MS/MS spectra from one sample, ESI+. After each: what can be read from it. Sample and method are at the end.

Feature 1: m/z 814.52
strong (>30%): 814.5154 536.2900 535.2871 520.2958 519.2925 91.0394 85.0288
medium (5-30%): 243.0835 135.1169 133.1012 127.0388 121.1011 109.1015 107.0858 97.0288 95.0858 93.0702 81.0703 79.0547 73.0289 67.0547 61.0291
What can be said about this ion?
By mass alone: 127.0388 C6H7O3+, 109.1015 C8H13+, 107.0858 C8H11+, 97.0288 C5H5O2+, 95.0858 C7H11+, 93.0702 C7H9+, 91.0394 C3H7O3+, 85.0288 C4H5O2+, 81.0703 C6H9+, 79.0547 C6H7+, 73.0289 C3H5O2+, 67.0547 C5H7+. No formula scored well. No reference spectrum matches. tR 472 s.

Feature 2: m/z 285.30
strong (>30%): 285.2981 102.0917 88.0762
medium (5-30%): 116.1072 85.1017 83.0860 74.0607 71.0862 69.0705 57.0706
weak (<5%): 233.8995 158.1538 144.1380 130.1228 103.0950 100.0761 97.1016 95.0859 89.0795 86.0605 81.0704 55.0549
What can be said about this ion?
By mass alone: 85.1017 C6H13+, 83.0860 C6H11+, 74.0607 C3H8NO+, 69.0705 C5H9+. No formula scored well. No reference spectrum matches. tR 469 s.

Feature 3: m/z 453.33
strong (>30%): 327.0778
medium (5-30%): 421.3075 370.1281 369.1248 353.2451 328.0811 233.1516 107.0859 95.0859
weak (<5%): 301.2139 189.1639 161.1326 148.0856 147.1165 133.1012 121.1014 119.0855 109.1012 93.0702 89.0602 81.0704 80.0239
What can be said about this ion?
By mass alone: 107.0859 C8H11+, 95.0859 C7H11+. No formula scored well. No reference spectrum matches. tR 467 s.

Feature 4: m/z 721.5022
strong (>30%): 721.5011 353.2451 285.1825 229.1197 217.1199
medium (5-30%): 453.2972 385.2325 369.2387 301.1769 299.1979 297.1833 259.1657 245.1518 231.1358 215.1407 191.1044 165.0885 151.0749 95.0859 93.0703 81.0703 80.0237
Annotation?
By mass alone: 95.0859 C7H11+, 93.0703 C7H9+, 81.0703 C6H9+. No formula scored well. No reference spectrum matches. tR 470 s.

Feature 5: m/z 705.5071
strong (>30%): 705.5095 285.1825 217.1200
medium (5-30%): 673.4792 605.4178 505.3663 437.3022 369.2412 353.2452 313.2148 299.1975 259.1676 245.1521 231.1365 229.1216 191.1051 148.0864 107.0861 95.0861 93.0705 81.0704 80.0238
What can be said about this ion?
By mass alone: 107.0861 C8H11+, 95.0861 C7H11+, 93.0705 C7H9+, 81.0704 C6H9+. No formula scored well. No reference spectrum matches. tR 473 s.

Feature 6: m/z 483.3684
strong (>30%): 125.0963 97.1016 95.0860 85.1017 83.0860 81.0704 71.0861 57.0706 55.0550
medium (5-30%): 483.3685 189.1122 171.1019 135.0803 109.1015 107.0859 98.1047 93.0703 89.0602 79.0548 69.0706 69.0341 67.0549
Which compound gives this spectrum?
By mass alone: 171.1019 C9H15O3+, 135.0803 C9H11O+, 125.0963 C8H13O+, 109.1015 C8H13+, 107.0859 C8H11+, 97.1016 C7H13+, 95.0860 C7H11+, 93.0703 C7H9+, 89.0602 C4H9O2+, 85.1017 C6H13+, 83.0860 C6H11+, 81.0704 C6H9+, 79.0548 C6H7+, 71.0861 C5H11+. No formula scored well. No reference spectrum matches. tR 472 s.

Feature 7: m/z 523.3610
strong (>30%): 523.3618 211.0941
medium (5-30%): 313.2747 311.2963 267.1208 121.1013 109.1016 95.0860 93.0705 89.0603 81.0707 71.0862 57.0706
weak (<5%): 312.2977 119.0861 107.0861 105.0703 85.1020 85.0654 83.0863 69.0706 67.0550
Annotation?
By mass alone: 119.0861 C9H11+, 109.1016 C8H13+, 107.0861 C8H11+, 105.0703 C8H9+, 95.0860 C7H11+, 93.0705 C7H9+, 89.0603 C4H9O2+, 85.0654 C5H9O+. Commonly read as 89.0603 (polyethylene glycol unit), though other structures fit. No formula scored well. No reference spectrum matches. tR 471 s.

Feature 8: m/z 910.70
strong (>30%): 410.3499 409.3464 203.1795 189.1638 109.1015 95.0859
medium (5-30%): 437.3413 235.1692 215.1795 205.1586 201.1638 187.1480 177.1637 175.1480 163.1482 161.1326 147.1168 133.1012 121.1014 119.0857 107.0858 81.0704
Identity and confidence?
Tentative composition C60H93O6+. What was isolated is the M+1 isotope of that ion. tR 467 s.

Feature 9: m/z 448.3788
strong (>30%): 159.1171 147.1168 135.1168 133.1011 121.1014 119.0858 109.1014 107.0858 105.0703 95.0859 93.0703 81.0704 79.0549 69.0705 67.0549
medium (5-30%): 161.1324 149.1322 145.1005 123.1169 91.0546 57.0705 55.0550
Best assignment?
By mass alone: 161.1324 C12H17+, 159.1171 C12H15+, 149.1322 C11H17+, 147.1168 C11H15+, 123.1169 C9H15+, 119.0858 C9H11+, 109.1014 C8H13+, 107.0858 C8H11+, 105.0703 C8H9+, 95.0859 C7H11+, 93.0703 C7H9+, 91.0546 C7H7+, 81.0704 C6H9+, 79.0549 C6H7+, 69.0705 C5H9+. Commonly read as 91.0546 (benzyl or tropylium), though other structures fit. No formula scored well. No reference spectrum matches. tR 469 s.

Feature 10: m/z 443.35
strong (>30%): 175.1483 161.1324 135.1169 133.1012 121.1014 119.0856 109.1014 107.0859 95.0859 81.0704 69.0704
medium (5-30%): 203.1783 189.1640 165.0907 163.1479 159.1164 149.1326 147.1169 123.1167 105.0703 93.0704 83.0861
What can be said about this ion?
By mass alone: 163.1479 C12H19+, 161.1324 C12H17+, 149.1326 C11H17+, 147.1169 C11H15+, 123.1167 C9H15+, 119.0856 C9H11+, 109.1014 C8H13+, 107.0859 C8H11+, 105.0703 C8H9+, 95.0859 C7H11+, 93.0704 C7H9+, 83.0861 C6H11+, 81.0704 C6H9+, 69.0704 C5H9+. No formula scored well. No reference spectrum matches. tR 475 s.

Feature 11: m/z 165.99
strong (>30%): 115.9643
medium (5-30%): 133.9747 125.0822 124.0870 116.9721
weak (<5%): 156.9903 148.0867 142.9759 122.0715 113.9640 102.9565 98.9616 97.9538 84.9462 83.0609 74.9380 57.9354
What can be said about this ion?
Likely inorganic or metal-containing ion. tR 474 s.

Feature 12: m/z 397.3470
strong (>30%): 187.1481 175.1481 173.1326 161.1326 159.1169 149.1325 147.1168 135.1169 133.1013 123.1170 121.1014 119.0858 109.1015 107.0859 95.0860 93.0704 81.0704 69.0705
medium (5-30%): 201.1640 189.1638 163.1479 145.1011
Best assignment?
By mass alone: 173.1326 C13H17+, 163.1479 C12H19+, 161.1326 C12H17+, 159.1169 C12H15+, 149.1325 C11H17+, 147.1168 C11H15+, 145.1011 C11H13+, 123.1170 C9H15+, 119.0858 C9H11+, 109.1015 C8H13+, 107.0859 C8H11+, 95.0860 C7H11+, 93.0704 C7H9+, 81.0704 C6H9+, 69.0705 C5H9+. No formula scored well. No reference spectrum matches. tR 468 s.

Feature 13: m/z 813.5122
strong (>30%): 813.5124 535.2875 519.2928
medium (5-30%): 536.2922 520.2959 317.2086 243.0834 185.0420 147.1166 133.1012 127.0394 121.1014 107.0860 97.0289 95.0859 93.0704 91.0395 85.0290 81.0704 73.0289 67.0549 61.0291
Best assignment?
By mass alone: 147.1166 C11H15+, 127.0394 C6H7O3+, 107.0860 C8H11+, 97.0289 C5H5O2+, 95.0859 C7H11+, 93.0704 C7H9+, 91.0395 C3H7O3+, 85.0290 C4H5O2+, 81.0704 C6H9+, 73.0289 C3H5O2+. No formula scored well. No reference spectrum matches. tR 475 s.

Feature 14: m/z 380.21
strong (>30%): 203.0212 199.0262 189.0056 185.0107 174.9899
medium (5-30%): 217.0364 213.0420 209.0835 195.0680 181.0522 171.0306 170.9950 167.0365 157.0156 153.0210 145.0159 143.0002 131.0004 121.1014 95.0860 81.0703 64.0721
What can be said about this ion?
Likely metal adduct ion. tR 468 s.

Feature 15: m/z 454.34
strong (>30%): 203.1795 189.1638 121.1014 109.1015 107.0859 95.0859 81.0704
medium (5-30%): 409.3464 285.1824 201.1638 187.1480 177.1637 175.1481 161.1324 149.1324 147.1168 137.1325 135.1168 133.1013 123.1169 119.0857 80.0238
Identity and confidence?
C30H45O3+; most likely C30H44O3 as [M+H]+. No structure assigned. What was isolated is the M+1 isotope of that ion. tR 469 s.

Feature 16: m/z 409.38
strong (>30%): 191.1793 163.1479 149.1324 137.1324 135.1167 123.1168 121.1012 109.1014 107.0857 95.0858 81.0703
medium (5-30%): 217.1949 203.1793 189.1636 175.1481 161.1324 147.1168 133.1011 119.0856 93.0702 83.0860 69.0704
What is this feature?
By mass alone: 163.1479 C12H19+, 161.1324 C12H17+, 149.1324 C11H17+, 147.1168 C11H15+, 137.1324 C10H17+, 123.1168 C9H15+, 119.0856 C9H11+, 109.1014 C8H13+, 107.0857 C8H11+, 95.0858 C7H11+, 93.0702 C7H9+, 83.0860 C6H11+, 81.0703 C6H9+, 69.0704 C5H9+. No formula scored well. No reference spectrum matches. tR 474 s.

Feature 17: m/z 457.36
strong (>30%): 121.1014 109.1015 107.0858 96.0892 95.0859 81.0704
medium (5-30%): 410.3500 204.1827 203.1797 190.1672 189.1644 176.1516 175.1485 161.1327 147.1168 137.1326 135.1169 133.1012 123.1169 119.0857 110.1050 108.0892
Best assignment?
By mass alone: 161.1327 C12H17+, 147.1168 C11H15+, 137.1326 C10H17+, 123.1169 C9H15+, 119.0857 C9H11+, 109.1015 C8H13+, 107.0858 C8H11+, 95.0859 C7H11+, 81.0704 C6H9+. No formula scored well. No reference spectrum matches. tR 466 s.

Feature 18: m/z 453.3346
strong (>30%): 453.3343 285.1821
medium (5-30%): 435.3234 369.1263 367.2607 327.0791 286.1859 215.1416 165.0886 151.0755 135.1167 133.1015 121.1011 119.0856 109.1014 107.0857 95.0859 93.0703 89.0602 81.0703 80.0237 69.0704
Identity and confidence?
By mass alone: 119.0856 C9H11+, 109.1014 C8H13+, 107.0857 C8H11+, 95.0859 C7H11+, 93.0703 C7H9+, 89.0602 C4H9O2+, 81.0703 C6H9+, 69.0704 C5H9+. No formula scored well. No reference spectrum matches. tR 470 s.

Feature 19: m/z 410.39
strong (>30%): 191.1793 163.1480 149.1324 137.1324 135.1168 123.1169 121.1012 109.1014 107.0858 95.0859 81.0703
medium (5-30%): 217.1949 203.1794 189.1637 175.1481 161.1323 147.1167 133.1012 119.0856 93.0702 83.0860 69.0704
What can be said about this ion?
By mass alone: 163.1480 C12H19+, 161.1323 C12H17+, 149.1324 C11H17+, 147.1167 C11H15+, 137.1324 C10H17+, 123.1169 C9H15+, 119.0856 C9H11+, 109.1014 C8H13+, 107.0858 C8H11+, 95.0859 C7H11+, 93.0702 C7H9+, 83.0860 C6H11+, 81.0703 C6H9+, 69.0704 C5H9+. No formula scored well. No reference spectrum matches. tR 474 s.

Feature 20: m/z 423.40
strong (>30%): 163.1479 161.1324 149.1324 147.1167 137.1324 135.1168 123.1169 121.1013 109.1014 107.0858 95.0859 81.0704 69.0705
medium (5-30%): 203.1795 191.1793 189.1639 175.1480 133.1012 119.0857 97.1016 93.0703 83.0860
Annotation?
By mass alone: 163.1479 C12H19+, 161.1324 C12H17+, 149.1324 C11H17+, 147.1167 C11H15+, 137.1324 C10H17+, 123.1169 C9H15+, 119.0857 C9H11+, 109.1014 C8H13+, 107.0858 C8H11+, 97.1016 C7H13+, 95.0859 C7H11+, 93.0703 C7H9+, 83.0860 C6H11+, 81.0704 C6H9+, 69.0705 C5H9+. No formula scored well. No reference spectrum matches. tR 476 s.

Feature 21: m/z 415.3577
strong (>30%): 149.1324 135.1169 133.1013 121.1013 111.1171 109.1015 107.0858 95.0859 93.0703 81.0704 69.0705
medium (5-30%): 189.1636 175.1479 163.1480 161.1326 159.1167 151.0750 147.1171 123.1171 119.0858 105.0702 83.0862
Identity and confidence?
By mass alone: 163.1480 C12H19+, 161.1326 C12H17+, 159.1167 C12H15+, 149.1324 C11H17+, 147.1171 C11H15+, 123.1171 C9H15+, 119.0858 C9H11+, 111.1171 C8H15+, 109.1015 C8H13+, 107.0858 C8H11+, 105.0702 C8H9+, 95.0859 C7H11+, 93.0703 C7H9+, 83.0862 C6H11+, 81.0704 C6H9+, 69.0705 C5H9+. No formula scored well. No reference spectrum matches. tR 470 s.

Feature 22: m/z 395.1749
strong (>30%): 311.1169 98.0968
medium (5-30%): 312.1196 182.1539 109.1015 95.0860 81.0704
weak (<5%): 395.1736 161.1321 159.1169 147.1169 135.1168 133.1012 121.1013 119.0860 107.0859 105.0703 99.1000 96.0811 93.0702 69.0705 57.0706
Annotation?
By mass alone: 109.1015 C8H13+, 98.0968 C6H12N+, 95.0860 C7H11+, 81.0704 C6H9+. No formula scored well. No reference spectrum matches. tR 474 s.

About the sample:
Organism or sample type: Euphorbiaceae
MS platform: Q-Exactive Plus
Preparation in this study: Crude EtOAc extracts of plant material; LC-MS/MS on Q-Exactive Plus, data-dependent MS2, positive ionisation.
Extract: ethyl acetate
Material: plant crude extract
Method: Q-Exactive Plus, ddMS2, positive mode
Setting: New Caledonia
Project: New Caledonian Euphorbiaceae part2
Repository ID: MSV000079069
